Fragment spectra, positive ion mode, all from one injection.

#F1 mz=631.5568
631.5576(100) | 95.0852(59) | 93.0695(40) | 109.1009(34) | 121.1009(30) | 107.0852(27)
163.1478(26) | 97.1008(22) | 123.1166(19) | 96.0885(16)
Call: Small ions: 163.1478 C12H19+, 123.1166 C9H15+, 121.1009 C9H13+, 109.1009 C8H13+, 107.0852 C8H11+, 97.1008 C7H13+, 95.0852 C7H11+, 93.0695 C7H9+. Tentative formulas, best first: C41H76O2P+ 0.85. The first would be C41H75O2P as [M+H]+. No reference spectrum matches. Elutes at 50.6 min.

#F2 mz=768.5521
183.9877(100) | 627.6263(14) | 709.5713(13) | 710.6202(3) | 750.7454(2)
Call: Ion formula probably C43H79NO8P+. Elutes at 52.1 min.

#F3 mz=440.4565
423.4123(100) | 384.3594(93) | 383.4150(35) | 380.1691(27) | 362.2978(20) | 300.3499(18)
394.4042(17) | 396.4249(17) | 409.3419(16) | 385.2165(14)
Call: No confident formula. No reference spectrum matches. Elutes at 54.9 min.

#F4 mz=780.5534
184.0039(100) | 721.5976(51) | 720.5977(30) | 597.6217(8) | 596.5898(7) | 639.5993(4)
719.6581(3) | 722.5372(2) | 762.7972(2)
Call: Ion formula probably C44H79NO8P+. Elutes at 52.9 min.

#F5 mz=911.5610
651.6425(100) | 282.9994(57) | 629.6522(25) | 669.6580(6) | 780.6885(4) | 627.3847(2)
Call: Likely formula C47H85O13P ([M+Na]+, ion C47H85NaO13P+). This scan alone may not settle the call. Estimated probability 0.75. Elutes at 50.6 min.

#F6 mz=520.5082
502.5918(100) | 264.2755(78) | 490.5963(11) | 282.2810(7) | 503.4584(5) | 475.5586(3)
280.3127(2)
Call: Composition C34H66NO2+; not identified further. Much of the strong signal is not assigned to this ion. Elutes at 52.3 min.

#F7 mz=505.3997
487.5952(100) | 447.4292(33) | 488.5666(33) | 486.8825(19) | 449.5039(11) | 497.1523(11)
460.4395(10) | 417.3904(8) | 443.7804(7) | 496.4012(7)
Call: Composition C30H53N2O4+; not identified further. This scan alone may not settle the call. Much of the strong signal is not assigned to this ion. Elutes at 50.5 min.

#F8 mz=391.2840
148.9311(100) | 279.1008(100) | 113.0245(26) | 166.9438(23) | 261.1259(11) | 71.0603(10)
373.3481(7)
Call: Ion formula probably C24H39O4+. This scan alone may not settle the call. Much of the strong signal is not assigned to this ion. Elutes at 50.8 min.

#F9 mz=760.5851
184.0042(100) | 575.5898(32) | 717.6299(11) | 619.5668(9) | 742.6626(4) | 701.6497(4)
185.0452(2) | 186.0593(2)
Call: Ion formula probably C42H83NO8P+. This scan alone may not settle the call. Elutes at 51.1 min.

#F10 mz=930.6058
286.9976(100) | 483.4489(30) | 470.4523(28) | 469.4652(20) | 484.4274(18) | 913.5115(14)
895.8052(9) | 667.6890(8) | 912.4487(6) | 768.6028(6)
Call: Tentatively the lipid PI 40:5 (C49H85O13P, [M+NH4]+). This scan alone may not settle the call. Estimated probability 0.69. Elutes at 49.5 min.
Peak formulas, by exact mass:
- m/z 469.4652 C33H59N+•

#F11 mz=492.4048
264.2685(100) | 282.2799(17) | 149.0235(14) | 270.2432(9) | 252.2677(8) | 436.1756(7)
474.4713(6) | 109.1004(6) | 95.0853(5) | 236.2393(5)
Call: Tentative formulas, best first: C30H54NO4+ 0.84. The first would be C30H53NO4 as [M+H]+. Assuming C30H54NO4+: peaks explained: 282.2799 C18H36NO+, 270.2432 C16H32NO2+, 264.2685 C18H34N+, 252.2677 C17H34N+, 149.0235 C8H5O3+, 109.1004 C8H13+, 95.0853 C7H11+. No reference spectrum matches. Elutes at 51.8 min.

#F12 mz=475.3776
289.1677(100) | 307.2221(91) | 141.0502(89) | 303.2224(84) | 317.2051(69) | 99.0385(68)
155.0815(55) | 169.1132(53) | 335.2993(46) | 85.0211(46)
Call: Composition C30H51O4+; not identified further. This scan alone may not settle the call. Much of the strong signal is not assigned to this ion. Elutes at 50.3 min.

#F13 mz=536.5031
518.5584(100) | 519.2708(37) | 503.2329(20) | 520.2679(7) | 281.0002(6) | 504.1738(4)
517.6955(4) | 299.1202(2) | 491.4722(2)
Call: Reads as siloxane background ion. This scan alone may not settle the call. Estimated probability 0.93. Elutes at 53.0 min.

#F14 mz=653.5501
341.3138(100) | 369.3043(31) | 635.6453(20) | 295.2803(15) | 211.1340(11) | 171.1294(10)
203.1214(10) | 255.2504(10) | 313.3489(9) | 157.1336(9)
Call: Composition C43H73O4+; not identified further. This scan alone may not settle the call. Much of the strong signal is not assigned to this ion. Elutes at 51.0 min.

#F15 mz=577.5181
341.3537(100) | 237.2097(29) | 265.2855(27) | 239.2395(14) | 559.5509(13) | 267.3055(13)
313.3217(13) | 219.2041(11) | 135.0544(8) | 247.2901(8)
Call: Composition C37H69O4+; not identified further. This scan alone may not settle the call. Much of the strong signal is not assigned to this ion. Elutes at 50.4 min.

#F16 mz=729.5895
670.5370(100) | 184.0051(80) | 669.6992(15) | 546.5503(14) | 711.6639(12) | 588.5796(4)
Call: Ion formula probably C41H82N2O6P+. This scan alone may not settle the call. Elutes at 52.7 min.

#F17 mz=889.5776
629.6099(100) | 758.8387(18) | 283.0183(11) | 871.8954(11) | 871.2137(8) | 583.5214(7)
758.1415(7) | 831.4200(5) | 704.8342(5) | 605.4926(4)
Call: Tentatively the lipid PI 36:0 (C45H87O13P, [M+Na]+). Estimated probability 0.58. Elutes at 51.7 min.
Peak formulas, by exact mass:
- m/z 283.0183 C6H13NaO9P+
- m/z 605.4926 C34H70O6P+

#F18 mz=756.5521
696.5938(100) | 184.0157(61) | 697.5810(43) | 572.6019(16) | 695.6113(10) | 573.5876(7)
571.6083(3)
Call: Ion formula probably C42H79NO8P+. Elutes at 53.7 min.

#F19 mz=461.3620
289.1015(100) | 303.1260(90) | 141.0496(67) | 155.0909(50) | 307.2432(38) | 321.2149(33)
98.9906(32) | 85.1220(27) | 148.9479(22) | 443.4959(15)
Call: Composition C29H49O4+; not identified further. This scan alone may not settle the call. Much of the strong signal is not assigned to this ion. Elutes at 50.9 min.

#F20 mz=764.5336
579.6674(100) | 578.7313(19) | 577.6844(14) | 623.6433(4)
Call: Ion formula probably C40H77NO10P+. What was isolated is the M+2 isotope of that ion. Elutes at 49.5 min.

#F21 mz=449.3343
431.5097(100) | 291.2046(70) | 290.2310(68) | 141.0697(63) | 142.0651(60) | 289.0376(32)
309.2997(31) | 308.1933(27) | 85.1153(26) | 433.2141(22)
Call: Small ions: 142.0651 C10H8N+, 141.0697 C11H9+. No confident formula. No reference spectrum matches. Elutes at 51.2 min.

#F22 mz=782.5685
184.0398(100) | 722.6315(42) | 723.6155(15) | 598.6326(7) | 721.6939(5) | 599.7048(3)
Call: Likely formula C44H80NO8P ([M+H]+, ion C44H81NO8P+). Class: Glycerophospholipids. This scan alone may not settle the call. Estimated probability 0.84. Elutes at 54.6 min.
Peak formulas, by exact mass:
- m/z 184.0398 C11H6NO2+

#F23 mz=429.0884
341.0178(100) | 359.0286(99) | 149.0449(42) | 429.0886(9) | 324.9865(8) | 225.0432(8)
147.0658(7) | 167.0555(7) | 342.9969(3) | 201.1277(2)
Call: Reads as siloxane background ion. Estimated probability 0.95. Elutes at 49.9 min.

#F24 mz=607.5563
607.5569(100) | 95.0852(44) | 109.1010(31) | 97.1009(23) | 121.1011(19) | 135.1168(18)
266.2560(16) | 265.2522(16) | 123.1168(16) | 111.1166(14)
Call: Small ions: 135.1168 C10H15+, 123.1168 C9H15+, 121.1011 C9H13+, 111.1166 C8H15+, 109.1010 C8H13+, 97.1009 C7H13+, 95.0852 C7H11+. Tentative formulas, best first: C41H71N2O+ 0.12. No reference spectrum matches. Elutes at 52.0 min.

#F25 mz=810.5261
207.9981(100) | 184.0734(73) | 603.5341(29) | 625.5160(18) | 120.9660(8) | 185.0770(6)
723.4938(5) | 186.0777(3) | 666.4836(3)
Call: Probably PS 36:2, C42H78NO10P, as [M+Na]+. This ion alone may not settle the call. Estimated probability 0.86. Elutes at 51.1 min.
Peak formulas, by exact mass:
- m/z 207.9981 C3H8NNaO6P+

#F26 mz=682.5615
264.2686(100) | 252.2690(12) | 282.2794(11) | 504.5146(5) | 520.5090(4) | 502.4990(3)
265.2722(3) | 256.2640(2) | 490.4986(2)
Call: Tentatively the lipid HexCer 34:1;O2 (C40H77NO8, [M+H-H2O]+). Estimated probability 0.53. Elutes at 52.2 min.
Peak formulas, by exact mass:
- m/z 252.2690 C17H34N+
- m/z 264.2686 C18H34N+
- m/z 282.2794 C18H36NO+
- m/z 504.5146 C34H66NO+ (C6H10O6 lost)
- m/z 520.5090 C34H66NO2+ (C6H10O5 lost)

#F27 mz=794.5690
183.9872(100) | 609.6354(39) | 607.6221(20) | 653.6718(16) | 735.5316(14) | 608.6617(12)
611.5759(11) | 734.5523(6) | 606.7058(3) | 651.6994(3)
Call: Ion formula probably C45H81NO8P+. This scan alone may not settle the call. Elutes at 53.5 min.

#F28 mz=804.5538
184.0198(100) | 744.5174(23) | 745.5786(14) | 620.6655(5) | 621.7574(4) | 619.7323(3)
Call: Ion formula probably C46H79NO8P+. This scan alone may not settle the call. Elutes at 50.0 min.

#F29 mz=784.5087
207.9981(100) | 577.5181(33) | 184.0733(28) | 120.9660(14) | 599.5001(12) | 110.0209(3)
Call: Ion formula probably C40H76NNaO10P+. Class: Glycerophospholipids. Estimated probability 0.67. Elutes at 49.7 min.
Peak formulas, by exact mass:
- m/z 207.9981 C3H8NNaO6P+
- m/z 599.5001 C37H68NaO4+ (C3H8NO6P lost)

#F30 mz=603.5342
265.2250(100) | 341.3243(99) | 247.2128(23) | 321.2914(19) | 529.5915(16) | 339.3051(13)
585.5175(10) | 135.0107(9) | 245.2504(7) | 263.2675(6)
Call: Ion formula probably C39H71O4+. This scan alone may not settle the call. Much of the strong signal is not assigned to this ion. Elutes at 50.2 min.

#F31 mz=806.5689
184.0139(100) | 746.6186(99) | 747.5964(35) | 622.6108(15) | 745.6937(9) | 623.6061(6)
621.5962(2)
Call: Ion formula probably C46H81NO8P+. Elutes at 54.0 min.

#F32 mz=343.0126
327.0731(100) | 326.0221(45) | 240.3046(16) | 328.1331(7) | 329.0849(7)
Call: Reads as inorganic or metal-containing ion. This scan alone may not settle the call. Estimated probability 0.76. Elutes at 50.1 min.

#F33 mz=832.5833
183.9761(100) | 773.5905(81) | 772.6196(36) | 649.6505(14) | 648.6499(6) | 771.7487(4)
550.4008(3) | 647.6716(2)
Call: Ion formula probably C48H83NO8P+. This scan alone may not settle the call. Elutes at 54.4 min.

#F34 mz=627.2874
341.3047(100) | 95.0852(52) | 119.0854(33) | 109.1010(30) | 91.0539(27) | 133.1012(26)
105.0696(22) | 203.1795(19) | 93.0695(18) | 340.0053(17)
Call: Tentative formulas, best first: C27H47O16+ 0.50. The first would be C27H46O16 as [M+H]+. Assuming C27H47O16+: main product ions: 341.3047 C21H41O3+, 203.1795 C15H23+, 133.1012 C10H13+, 119.0854 C9H11+, 109.1010 C8H13+, 105.0696 C8H9+, 95.0852 C7H11+, 93.0695 C7H9+, 91.0539 C7H7+. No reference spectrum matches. Elutes at 50.4 min.

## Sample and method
Sample origin: Homo sapiens
MS platform: LTQ Orbitrap Velos
Study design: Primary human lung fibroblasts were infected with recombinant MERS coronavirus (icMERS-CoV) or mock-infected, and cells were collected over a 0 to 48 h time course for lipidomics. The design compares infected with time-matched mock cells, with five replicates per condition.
Treatment: mock infection (no virus)
Time: 36 h
Material: primary lung fibroblasts
Method: lipidomics LC-MS/MS, positive mode, HSS T3, LTQ Orbitrap Velos
Title: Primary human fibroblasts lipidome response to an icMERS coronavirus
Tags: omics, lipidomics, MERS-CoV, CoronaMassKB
